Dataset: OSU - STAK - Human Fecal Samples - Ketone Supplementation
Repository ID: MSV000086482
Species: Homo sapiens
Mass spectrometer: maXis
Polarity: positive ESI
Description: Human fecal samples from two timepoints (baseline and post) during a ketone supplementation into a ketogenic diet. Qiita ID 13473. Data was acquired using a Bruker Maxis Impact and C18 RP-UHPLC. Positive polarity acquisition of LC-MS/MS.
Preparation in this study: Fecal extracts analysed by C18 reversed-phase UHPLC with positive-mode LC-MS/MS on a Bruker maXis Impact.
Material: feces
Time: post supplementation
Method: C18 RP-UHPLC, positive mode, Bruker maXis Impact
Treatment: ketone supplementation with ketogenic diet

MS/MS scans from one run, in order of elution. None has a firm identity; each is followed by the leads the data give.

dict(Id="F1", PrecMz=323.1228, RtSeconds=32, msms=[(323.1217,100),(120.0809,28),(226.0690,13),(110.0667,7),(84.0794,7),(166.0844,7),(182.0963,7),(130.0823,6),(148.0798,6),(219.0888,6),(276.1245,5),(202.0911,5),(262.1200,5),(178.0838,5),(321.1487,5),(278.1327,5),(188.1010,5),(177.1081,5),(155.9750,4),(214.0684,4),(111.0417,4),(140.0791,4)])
Ion formula probably C13H20N2NaO6+. Another ion of the same compound would help confirm this.

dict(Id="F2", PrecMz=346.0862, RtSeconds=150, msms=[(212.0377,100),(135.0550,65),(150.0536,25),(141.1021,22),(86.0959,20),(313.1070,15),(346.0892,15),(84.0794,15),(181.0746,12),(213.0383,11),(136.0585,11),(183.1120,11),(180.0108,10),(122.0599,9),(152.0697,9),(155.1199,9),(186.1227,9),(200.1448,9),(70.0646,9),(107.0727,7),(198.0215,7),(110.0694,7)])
Ion C16H16N3O4S+, likely [M+H]+ of C16H15N3O4S; structure open. Class: Benzimidazoles.
Fragment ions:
  70.0646: C4H8N+
  122.0599: C7H8NO+
  135.0550: C7H7N2O+
  152.0697: C8H10NO2+
  180.0108: C8H6NO2S+
  181.0746: C12H9N2+
  198.0215: C8H8NO3S+
  212.0377: C9H10NO3S+
  313.1070: C16H15N3O4+•
Candidates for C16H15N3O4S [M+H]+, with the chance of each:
  COc1c(C(=O)O)cnc(CSc2nc3ccc(O)cc3[nH]2)c1C (in silico): 19%
  not listed: 81%

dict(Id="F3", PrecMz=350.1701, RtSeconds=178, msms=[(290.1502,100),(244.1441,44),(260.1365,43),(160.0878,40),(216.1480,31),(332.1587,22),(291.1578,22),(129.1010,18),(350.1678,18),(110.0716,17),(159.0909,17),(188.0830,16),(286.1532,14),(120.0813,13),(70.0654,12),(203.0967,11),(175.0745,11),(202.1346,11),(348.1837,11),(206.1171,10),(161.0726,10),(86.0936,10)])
Formula candidates: C17H24N3O5+ (score 0.18, explains 85%). Losses from the precursor: H2O to 332.1587, CH2O2 + H2O to 286.1532. Fragments with one fitting formula: 159.0909 C10H11N2+, 120.0813 C8H10N+, 70.0654 C4H8N+. Possible markers: 159.0909 (tryptophan immonium).

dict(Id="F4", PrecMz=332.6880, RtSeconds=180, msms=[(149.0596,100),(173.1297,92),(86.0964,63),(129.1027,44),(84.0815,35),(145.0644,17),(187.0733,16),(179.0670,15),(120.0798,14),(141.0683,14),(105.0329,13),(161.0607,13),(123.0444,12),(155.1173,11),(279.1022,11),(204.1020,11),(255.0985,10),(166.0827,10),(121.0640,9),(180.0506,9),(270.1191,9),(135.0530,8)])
Fragments with one fitting formula: 129.1027 C6H13N2O+, 123.0444 C7H7O2+, 120.0798 C8H10N+, 86.0964 C5H12N+, 84.0815 C5H10N+. Possible markers: 86.0964 (leucine or isoleucine immonium), 84.0815 (lysine or pipecolate immonium).

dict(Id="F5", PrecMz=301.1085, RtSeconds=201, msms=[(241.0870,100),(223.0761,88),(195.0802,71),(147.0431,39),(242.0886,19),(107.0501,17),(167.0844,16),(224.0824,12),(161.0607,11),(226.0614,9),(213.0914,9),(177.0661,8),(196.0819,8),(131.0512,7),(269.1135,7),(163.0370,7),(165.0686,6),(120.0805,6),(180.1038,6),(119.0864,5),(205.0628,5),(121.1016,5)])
Ion C17H17O5+, likely [M+H]+ of C17H16O5; structure open.
Fragment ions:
  121.1016: C9H13+
  147.0431: C9H7O2+
  165.0686: C13H9+
  167.0844: C13H11+
  195.0802: C14H11O+
  213.0914: C14H13O2+ loss of C3H4O3
  223.0761: C15H11O2+ loss of C2H6O3
  241.0870: C15H13O3+ loss of C2H4O2

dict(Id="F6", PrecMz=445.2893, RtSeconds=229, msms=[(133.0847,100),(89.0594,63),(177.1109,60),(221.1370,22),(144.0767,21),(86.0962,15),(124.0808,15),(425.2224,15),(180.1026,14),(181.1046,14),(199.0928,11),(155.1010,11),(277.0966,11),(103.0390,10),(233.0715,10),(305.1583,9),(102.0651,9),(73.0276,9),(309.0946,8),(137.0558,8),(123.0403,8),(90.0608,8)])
Fragments with one fitting formula: 103.0390 C4H7O3+, 102.0651 C3H8N3O+, 89.0594 C4H9O2+, 86.0962 C5H12N+, 73.0276 C3H5O2+. Possible markers: 89.0594 (polyethylene glycol unit).

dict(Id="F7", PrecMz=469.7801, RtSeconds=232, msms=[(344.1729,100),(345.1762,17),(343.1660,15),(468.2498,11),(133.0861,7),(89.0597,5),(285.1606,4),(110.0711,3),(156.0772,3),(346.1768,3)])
Fragments with one fitting formula: 133.0861 C6H13O3+, 89.0597 C4H9O2+.

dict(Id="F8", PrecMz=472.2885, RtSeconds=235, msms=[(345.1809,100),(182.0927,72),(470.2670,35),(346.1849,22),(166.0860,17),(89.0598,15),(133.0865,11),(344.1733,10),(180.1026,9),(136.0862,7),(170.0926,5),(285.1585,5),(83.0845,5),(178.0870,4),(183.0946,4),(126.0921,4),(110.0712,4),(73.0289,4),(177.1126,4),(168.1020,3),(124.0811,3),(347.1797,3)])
Fragments with one fitting formula: 136.0862 C7H10N3+, 133.0865 C6H13O3+, 89.0598 C4H9O2+.

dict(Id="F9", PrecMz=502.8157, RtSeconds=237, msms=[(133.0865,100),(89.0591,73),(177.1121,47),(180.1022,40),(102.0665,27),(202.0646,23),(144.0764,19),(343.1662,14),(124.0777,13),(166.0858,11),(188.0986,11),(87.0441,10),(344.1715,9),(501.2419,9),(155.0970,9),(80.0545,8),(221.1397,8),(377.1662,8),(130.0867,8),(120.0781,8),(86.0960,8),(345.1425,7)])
Fragments with one fitting formula: 133.0865 C6H13O3+, 130.0867 C6H12NO2+, 89.0591 C4H9O2+, 87.0441 C4H7O2+, 86.0960 C5H12N+. Possible markers: 133.0865 (polyethylene glycol unit), 89.0591 (polyethylene glycol unit).

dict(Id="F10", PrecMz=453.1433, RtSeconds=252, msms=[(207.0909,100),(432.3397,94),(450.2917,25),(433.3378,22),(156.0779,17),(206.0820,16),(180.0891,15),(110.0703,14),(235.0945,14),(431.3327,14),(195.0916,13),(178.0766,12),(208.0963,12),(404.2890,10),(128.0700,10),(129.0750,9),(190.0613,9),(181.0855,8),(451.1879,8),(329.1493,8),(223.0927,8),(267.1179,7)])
Ion C22H22ClN6O3+, likely [M+H]+ of C22H21ClN6O3; structure open.

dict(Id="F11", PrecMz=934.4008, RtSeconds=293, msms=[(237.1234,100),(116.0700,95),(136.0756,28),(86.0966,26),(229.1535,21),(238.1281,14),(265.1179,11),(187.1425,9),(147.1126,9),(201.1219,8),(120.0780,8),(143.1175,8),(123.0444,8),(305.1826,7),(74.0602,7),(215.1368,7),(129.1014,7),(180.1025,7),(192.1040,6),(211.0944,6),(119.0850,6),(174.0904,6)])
Fragments with one fitting formula: 147.1126 C6H15N2O2+, 123.0444 C7H7O2+, 119.0850 C9H11+, 116.0700 C5H10NO2+, 86.0966 C5H12N+, 74.0602 C3H8NO+. Possible markers: 86.0966 (leucine or isoleucine immonium).
